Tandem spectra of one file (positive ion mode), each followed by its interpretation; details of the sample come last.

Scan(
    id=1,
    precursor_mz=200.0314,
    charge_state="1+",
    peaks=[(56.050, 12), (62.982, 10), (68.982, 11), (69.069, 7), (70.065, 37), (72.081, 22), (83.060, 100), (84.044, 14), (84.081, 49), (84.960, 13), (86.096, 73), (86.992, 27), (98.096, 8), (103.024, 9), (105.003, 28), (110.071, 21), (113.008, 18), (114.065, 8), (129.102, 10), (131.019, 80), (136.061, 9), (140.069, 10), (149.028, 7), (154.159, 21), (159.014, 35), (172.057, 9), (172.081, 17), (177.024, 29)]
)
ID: By mass alone: 83.060 C4H7N2+, 56.050 C3H6N+. Retention 0.3 min.

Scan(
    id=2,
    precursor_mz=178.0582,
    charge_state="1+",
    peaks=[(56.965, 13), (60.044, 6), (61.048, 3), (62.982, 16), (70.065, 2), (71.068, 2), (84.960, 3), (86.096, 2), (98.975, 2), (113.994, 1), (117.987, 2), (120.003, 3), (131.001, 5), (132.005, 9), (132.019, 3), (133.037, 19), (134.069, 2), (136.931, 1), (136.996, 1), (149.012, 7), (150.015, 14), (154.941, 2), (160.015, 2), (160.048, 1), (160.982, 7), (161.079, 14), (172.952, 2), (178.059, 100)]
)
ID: [M+Na]+ of C6H9N3O2, probably histidine, NC(Cc1c[nH]cn1)C(=O)O. Retention 0.3 min.

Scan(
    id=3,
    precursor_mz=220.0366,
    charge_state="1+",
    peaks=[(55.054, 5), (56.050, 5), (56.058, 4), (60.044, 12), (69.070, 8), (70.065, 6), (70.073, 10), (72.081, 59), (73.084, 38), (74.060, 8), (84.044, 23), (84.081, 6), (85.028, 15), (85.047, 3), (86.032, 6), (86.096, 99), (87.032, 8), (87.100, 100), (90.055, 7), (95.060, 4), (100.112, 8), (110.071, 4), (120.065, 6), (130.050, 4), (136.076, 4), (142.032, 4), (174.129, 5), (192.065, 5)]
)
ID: Ion formula probably C9H11KNO3+. Much of the strong signal is not assigned to this ion. Retention 0.4 min.

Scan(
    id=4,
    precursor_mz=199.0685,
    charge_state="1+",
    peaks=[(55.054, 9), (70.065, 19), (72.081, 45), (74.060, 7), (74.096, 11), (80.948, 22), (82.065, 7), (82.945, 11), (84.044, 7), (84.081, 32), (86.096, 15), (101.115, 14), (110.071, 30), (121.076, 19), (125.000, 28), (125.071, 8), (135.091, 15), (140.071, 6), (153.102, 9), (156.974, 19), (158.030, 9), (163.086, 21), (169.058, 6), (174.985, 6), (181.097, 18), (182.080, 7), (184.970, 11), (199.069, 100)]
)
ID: Ion formula probably C6H12N2NaO4+. A better scan would help confirm this. Retention 0.3 min.

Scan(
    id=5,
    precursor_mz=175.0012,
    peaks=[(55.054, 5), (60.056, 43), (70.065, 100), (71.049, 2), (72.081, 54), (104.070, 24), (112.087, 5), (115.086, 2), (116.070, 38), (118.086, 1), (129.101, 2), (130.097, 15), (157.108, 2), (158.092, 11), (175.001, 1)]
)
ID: Unknown. Retention 0.4 min.

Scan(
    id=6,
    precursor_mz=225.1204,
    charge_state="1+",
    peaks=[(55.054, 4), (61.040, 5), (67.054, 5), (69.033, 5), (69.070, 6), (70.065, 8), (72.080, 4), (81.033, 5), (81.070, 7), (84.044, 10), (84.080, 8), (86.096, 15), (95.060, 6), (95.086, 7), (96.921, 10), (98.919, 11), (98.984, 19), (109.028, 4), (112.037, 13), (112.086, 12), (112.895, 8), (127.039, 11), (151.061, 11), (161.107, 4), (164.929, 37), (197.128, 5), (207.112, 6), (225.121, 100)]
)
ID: Likely formula C9H18N2O3 ([M+Na]+, ion C9H18N2NaO3+). A better scan would help confirm this. Retention 0.4 min.
Annotated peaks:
- 55.054 C4H7+
- 67.054 C5H7+
- 69.033 C4H5O+
- 69.070 C5H9+
- 70.065 C4H8N+
- 72.080 C4H10N+
- 81.033 C5H5O+
- 81.070 C6H9+
- 84.044 C4H6NO+
- 84.080 C5H10N+
- 86.096 C5H12N+
- 95.060 C5H7N2+
- 95.086 C7H11+
- 109.028 C6H5O2+
- 112.037 C3H7NNaO2+
- 127.039 C6H7O3+ (C3H11N2Na lost)
- 225.121 C9H18N2NaO3+ (precursor)

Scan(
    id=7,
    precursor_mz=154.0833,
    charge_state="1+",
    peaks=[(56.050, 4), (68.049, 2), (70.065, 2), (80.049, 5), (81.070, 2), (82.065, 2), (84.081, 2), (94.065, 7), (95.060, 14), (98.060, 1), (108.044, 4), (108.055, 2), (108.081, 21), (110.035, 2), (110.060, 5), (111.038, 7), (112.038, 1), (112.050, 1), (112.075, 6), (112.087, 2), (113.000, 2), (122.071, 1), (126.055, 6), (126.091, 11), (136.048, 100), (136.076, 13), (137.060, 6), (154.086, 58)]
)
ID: By mass alone: 112.075 C6H10NO+, 95.060 C5H7N2+. Retention 0.3 min.

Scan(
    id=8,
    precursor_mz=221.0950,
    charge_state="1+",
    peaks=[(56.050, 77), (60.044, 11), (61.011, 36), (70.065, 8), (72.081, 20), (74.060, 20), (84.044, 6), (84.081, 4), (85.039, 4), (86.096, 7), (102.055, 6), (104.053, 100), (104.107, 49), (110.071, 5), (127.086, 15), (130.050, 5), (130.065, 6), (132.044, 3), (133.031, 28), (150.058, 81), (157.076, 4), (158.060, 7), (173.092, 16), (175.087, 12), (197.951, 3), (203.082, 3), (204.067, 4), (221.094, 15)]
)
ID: [M+H]+ of C8H16N2O3S; a weak lead is Alanyl-methionine, CSCCC(NC(=O)C(C)N)C(=O)O or something close to it. Class: Carboxylic acids and derivatives. Retention 0.5 min.
Candidates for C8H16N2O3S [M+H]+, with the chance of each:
- Alanyl-methionine, CSCCC(NC(=O)C(C)N)C(=O)O 53%
- none of these 47%
Annotated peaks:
- 56.050 C3H6N+
- 60.044 C2H6NO+
- 61.011 C2H5S+
- 70.065 C4H8N+
- 72.081 C4H10N+
- 74.060 C3H8NO+
- 84.044 C4H6NO+
- 86.096 C5H12N+
- 102.055 C4H8NO2+
- 104.053 C4H10NS+
- 104.107 C5H14NO+
- 127.086 C6H11N2O+ (C2H6O2S lost)
- 130.050 C5H8NO3+ (C3H9NS lost)
- 133.031 C5H9O2S+ (C3H8N2O lost)
- 150.058 C5H12NO2S+ (C3H5NO lost)
- 173.092 C7H13N2O3+ (CH4S lost)
- 221.094 C8H17N2O3S+ (precursor)

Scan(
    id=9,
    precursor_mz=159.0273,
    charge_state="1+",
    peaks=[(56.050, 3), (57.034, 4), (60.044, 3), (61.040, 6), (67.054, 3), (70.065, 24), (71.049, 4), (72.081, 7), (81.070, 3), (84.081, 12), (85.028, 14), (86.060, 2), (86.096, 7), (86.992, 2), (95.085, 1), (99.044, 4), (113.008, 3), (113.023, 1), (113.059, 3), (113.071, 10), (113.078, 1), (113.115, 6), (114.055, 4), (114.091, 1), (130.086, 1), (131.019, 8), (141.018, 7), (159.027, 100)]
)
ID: Mass differences fit H2O to 141.018, C2H2O3 to 85.028. By mass alone: 141.018 C6H5O4+, 113.023 C5H5O3+, 99.044 C5H7O2+, 85.028 C4H5O2+, 71.049 C4H7O+, 57.034 C3H5O+. Retention 0.4 min.

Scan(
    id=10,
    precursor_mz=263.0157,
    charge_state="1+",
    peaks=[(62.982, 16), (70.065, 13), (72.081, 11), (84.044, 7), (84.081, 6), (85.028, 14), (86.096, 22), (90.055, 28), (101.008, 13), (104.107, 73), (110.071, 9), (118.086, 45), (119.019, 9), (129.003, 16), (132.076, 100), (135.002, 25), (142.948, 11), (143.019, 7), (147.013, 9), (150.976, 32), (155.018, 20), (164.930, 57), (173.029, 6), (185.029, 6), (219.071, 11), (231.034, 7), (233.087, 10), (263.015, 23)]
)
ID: By mass alone: 110.071 C5H8N3+, 85.028 C4H5O2+, 84.044 C4H6NO+. Retention 0.3 min.

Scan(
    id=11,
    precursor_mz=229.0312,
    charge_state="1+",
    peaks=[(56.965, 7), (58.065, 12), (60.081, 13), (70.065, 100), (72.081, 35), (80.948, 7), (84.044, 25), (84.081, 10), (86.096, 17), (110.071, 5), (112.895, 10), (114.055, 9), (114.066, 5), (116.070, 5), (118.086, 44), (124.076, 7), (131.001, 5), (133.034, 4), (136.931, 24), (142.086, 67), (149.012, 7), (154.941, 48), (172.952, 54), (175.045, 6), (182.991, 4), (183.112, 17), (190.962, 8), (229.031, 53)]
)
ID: Not annotated. Retention 0.3 min.

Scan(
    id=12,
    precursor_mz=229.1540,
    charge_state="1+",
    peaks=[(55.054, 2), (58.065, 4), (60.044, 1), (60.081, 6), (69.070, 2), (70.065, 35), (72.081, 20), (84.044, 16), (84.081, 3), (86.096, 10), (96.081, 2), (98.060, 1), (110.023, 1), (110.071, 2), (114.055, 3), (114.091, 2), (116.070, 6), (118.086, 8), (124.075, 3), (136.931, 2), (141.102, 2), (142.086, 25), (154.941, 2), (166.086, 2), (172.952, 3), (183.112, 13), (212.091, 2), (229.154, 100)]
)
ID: [M]+ of C11H21N2O3; best candidate, uncertain: Tmap, CC(C(=O)N1CCCC1C(=O)[O-])[N+](C)(C)C. Class: Carboxylic acids and derivatives. Retention 0.4 min.
Candidates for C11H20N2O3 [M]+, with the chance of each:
- Tmap, CC(C(=O)N1CCCC1C(=O)[O-])[N+](C)(C)C 70%
- none of these 30%
Annotated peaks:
- 55.054 C4H7+
- 58.065 C3H8N+
- 60.081 C3H10N+
- 69.070 C5H9+
- 70.065 C4H8N+
- 72.081 C4H10N+
- 84.044 C4H6NO+
- 84.081 C5H10N+
- 86.096 C5H12N+
- 96.081 C6H10N+
- 114.055 C5H8NO2+
- 114.091 C6H12NO+
- 116.070 C5H10NO2+
- 118.086 C5H12NO2+
- 124.075 C7H10NO+
- 141.102 C7H13N2O+ (C4H8O2 lost)
- 142.086 C7H12NO2+ (C4H9NO lost)
- 166.086 C9H12NO2+ (C2H9NO lost)
- 183.112 C9H15N2O2+ (C2H6O lost)
- 229.154 C11H21N2O3+ (precursor)

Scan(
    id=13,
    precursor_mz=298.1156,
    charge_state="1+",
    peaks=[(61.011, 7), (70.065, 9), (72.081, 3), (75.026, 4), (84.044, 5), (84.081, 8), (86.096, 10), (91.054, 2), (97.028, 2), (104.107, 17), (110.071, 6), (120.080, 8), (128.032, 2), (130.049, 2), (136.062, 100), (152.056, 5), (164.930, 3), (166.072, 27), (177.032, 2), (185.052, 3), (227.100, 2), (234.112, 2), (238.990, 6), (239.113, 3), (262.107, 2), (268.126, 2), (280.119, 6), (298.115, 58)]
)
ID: By mass alone: 166.072 C6H8N5O+, 136.062 C5H6N5+, 120.080 C8H10N+, 110.071 C5H8N3+, 104.107 C5H14NO+, 86.096 C5H12N+, 84.081 C5H10N+, 70.065 C4H8N+. Retention 0.5 min.

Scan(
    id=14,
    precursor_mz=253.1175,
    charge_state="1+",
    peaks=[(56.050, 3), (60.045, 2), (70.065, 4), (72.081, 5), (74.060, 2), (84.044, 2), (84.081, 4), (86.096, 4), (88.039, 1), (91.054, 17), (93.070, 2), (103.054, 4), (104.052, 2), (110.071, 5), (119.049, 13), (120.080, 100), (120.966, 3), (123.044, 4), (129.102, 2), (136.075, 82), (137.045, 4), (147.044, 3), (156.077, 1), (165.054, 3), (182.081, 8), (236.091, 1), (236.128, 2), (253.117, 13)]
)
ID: [M+H]+ of C12H16N2O4; a weak lead is Ser-phe, NC(CO)C(=O)NC(Cc1ccccc1)C(=O)O or something close to it. Class: Carboxylic acids and derivatives. Retention 0.4 min.
Candidates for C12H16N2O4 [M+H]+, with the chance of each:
- Ser-phe, NC(CO)C(=O)NC(Cc1ccccc1)C(=O)O 59%
- none of these 41%
Annotated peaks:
- 70.065 C4H8N+
- 72.081 C4H10N+
- 91.054 C7H7+
- 103.054 C8H7+
- 119.049 C8H7O+
- 120.080 C8H10N+
- 136.075 C8H10NO+
- 182.081 C9H12NO3+ (C3H5NO lost)
- 253.117 C12H17N2O4+ (precursor)

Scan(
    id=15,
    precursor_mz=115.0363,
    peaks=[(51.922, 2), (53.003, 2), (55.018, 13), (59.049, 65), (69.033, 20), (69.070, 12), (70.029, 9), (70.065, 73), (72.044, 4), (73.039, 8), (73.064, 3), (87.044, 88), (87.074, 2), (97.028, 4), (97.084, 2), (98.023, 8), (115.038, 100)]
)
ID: By mass alone: 73.039 C2H5N2O+, 70.029 C3H4NO+, 59.049 C3H7O+. Retention 0.4 min.

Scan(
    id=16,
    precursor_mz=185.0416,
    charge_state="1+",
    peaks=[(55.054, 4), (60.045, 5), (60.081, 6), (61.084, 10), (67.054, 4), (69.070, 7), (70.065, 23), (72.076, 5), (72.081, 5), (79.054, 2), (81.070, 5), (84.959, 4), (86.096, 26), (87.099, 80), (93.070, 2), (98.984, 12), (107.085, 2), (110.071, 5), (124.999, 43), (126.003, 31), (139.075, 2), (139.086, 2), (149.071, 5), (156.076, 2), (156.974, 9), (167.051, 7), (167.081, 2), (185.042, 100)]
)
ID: By mass alone: 55.054 C4H7+. Retention 0.4 min.

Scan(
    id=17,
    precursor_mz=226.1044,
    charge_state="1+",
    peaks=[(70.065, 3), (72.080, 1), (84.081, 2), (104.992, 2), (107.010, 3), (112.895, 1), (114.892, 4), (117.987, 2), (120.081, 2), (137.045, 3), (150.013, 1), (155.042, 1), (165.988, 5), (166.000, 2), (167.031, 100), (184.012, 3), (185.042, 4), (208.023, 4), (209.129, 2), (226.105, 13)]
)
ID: [M+Na]+ of C9H17NO4; best candidate, uncertain: Acetylcarnitine, CC(=O)OC(CC(=O)O)C[N+](C)(C)C. Retention 0.3 min.
Candidates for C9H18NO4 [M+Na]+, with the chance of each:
- Acetylcarnitine, CC(=O)OC(CC(=O)O)C[N+](C)(C)C 62%
- none of these 38%
Annotated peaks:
- 167.031 C6H8NaO4+ (C3H9N lost)
- 226.105 C9H17NNaO4+ (precursor)

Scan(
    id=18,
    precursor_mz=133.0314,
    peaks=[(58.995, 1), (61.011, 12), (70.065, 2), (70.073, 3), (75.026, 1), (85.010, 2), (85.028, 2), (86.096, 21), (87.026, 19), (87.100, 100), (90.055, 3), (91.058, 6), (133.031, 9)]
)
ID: Mass differences fit CH2O2 to 87.026. Retention 0.4 min.

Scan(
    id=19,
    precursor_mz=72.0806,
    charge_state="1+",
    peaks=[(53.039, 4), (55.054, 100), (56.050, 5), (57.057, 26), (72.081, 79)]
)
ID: Composition C4H10N+; not identified further. May be an in-source fragment. Retention 0.3 min.
Annotated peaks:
- 55.054 C4H7+ (NH3 lost)
- 56.050 C3H6N+ (CH4 lost)
- 72.081 C4H10N+ (precursor)

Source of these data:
Organism: Mus musculus
Mass spectrometer: Q Exactive
Stomach position: middle
Time: 89 days
Health: uninfected
Method: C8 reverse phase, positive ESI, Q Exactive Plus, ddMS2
Material: stomach tissue
Project: Mice GIMap Stomach Positive
MassIVE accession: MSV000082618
